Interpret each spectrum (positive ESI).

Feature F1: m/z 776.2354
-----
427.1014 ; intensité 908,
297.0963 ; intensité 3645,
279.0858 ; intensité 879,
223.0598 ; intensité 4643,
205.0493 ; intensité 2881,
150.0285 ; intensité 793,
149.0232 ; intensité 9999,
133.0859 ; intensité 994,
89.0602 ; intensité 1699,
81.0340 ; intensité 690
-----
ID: By mass alone: 133.0859 C6H13O3+, 89.0602 C4H9O2+, 81.0340 C5H5O+. Formula: undetermined. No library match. Retention 210 s.

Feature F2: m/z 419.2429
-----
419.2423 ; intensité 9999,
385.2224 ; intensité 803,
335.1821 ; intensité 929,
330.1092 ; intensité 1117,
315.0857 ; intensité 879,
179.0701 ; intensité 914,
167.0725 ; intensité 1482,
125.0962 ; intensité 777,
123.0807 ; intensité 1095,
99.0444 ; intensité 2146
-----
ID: Tentative composition C24H35O6+. Retention 216 s.
Peak formulas, by exact mass: 99.0444 C5H7O2+; 179.0701 C10H11O3+; 419.2423 C24H35O6+ (precursor)

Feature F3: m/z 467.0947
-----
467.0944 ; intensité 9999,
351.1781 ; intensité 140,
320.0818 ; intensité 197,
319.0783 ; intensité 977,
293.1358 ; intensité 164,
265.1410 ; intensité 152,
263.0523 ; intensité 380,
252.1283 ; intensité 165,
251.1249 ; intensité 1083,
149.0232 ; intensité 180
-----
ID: Tentative composition C22H20NaO10+. Retention 217 s.

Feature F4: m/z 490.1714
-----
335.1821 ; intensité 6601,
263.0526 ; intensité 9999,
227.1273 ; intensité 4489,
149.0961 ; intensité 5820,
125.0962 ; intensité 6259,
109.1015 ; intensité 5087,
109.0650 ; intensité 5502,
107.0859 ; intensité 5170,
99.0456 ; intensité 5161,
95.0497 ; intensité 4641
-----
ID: By mass alone: 149.0961 C10H13O+, 109.1015 C8H13+, 109.0650 C7H9O+, 107.0859 C8H11+, 95.0497 C6H7O+. Formula candidates: C16H34N3O10P2+, score 0.31. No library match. Retention 219 s.

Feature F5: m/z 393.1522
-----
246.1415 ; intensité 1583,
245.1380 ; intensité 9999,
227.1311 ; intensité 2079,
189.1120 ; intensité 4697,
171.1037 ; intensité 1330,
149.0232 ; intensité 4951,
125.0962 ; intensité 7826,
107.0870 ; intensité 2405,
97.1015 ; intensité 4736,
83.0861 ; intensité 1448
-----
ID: By mass alone: 97.1015 C7H13+, 83.0861 C6H11+. Formula: undetermined. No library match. Retention 221 s.

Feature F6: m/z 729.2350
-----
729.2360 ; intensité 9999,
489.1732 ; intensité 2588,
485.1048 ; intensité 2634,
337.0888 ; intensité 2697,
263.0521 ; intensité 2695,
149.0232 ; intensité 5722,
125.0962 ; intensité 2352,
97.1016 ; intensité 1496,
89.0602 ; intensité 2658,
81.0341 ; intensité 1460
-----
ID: By mass alone: 97.1016 C7H13+, 89.0602 C4H9O2+, 81.0341 C5H5O+. Formula candidates: C31H41N2O18+, score 0.36. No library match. Retention 235 s.

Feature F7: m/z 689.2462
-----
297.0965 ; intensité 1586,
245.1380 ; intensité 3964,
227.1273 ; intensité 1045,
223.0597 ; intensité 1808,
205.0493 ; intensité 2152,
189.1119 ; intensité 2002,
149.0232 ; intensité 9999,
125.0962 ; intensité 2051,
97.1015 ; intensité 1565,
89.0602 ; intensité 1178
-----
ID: By mass alone: 97.1015 C7H13+, 89.0602 C4H9O2+. Formula candidates: C34H41O15+, score 0.23; C31H45O15S+, score 0.20. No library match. Retention 237 s.

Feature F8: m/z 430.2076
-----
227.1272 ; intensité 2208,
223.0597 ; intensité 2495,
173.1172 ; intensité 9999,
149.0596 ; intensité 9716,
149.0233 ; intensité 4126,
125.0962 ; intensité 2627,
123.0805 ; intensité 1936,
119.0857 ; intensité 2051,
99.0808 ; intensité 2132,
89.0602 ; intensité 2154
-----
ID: Tentative composition C20H32NO9+. Another ion of the same compound would help confirm this. Retention 237 s.
Peak formulas, by exact mass: 89.0602 C4H9O2+; 99.0808 C6H11O+; 119.0857 C9H11+; 149.0233 C8H5O3+; 149.0596 C9H9O2+; 173.1172 C9H17O3+; 223.0597 C11H11O5+; 227.1272 C12H19O4+

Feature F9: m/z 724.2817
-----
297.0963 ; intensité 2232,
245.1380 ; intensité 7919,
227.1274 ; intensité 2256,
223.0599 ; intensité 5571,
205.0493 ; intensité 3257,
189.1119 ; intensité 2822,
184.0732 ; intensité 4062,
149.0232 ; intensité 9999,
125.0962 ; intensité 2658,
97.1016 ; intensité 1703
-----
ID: Formula candidates: C34H46NO16+, score 0.71. Top candidate: [M+NH4]+ of C34H42O16. Under C34H46NO16+: assigned ions: 297.0963 C14H17O7+, 245.1380 C12H21O5+, 227.1274 C12H19O4+, 223.0599 C11H11O5+, 205.0493 C11H9O4+, 189.1119 C9H17O4+, 149.0232 C8H5O3+, 97.1016 C7H13+. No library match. Retention 238 s.

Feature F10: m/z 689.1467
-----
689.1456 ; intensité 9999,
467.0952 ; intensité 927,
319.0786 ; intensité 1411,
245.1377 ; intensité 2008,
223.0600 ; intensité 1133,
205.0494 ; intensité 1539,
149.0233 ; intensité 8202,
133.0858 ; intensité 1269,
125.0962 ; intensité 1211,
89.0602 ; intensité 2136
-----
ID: By mass alone: 133.0858 C6H13O3+, 89.0602 C4H9O2+. Formula candidates: C33H30NaO15+, score 0.23. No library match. Retention 240 s.

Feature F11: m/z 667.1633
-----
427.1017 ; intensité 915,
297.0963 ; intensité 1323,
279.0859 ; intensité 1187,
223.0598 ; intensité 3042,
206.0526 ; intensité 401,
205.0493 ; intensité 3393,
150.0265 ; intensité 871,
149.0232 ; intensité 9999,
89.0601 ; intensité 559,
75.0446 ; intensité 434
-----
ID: Tentative composition C33H31O15+. Another ion of the same compound would help confirm this. Retention 246 s.
Peak formulas, by exact mass: 75.0446 C3H7O2+; 89.0601 C4H9O2+; 149.0232 C8H5O3+; 205.0493 C11H9O4+; 223.0598 C11H11O5+; 279.0859 C14H15O6+; 297.0963 C14H17O7+; 427.1017 C22H19O9+

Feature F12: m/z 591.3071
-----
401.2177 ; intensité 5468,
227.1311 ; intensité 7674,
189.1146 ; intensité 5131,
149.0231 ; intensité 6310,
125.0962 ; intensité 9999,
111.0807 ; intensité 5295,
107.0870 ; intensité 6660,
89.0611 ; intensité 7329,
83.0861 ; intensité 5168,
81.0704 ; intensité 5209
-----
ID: By mass alone: 111.0807 C7H11O+, 83.0861 C6H11+, 81.0704 C6H9+. Formula: undetermined. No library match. Retention 248 s.

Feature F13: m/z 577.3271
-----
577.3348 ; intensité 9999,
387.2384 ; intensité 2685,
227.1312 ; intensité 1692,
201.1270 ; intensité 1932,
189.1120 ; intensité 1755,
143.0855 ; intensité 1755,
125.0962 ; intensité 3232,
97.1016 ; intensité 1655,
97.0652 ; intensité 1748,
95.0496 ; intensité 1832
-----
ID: By mass alone: 143.0855 C11H11+, 97.1016 C7H13+, 97.0652 C6H9O+, 95.0496 C6H7O+. Formula: undetermined. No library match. Retention 254 s.

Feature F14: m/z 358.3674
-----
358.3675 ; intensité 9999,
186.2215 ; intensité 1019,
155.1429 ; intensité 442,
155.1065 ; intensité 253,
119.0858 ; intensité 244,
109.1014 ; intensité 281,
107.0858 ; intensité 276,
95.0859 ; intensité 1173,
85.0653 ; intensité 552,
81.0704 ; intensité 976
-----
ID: Tentative composition C22H48NO2+. A better scan would help confirm this. Retention 259 s.
Peak formulas, by exact mass: 81.0704 C6H9+; 85.0653 C5H9O+; 95.0859 C7H11+; 107.0858 C8H11+; 109.1014 C8H13+; 155.1429 C10H19O+; 186.2215 C12H28N+; 358.3675 C22H48NO2+ (precursor)

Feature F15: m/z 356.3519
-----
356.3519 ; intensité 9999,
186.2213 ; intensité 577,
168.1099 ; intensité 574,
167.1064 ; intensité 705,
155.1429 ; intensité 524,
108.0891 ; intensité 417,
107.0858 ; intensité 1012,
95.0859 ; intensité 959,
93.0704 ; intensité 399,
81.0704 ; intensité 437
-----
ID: Tentative composition C22H46NO2+. Retention 263 s.
Peak formulas, by exact mass: 81.0704 C6H9+; 93.0704 C7H9+; 95.0859 C7H11+; 107.0858 C8H11+; 155.1429 C10H19O+; 186.2213 C12H28N+; 356.3519 C22H46NO2+ (precursor)

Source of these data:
Source given for the study: environmental samples
MS platform: Q Exactive
Setting: roommates apartment
Extract: 50% ethanol swab
Material: surface swab
Study: MS Human Habitat Group 4
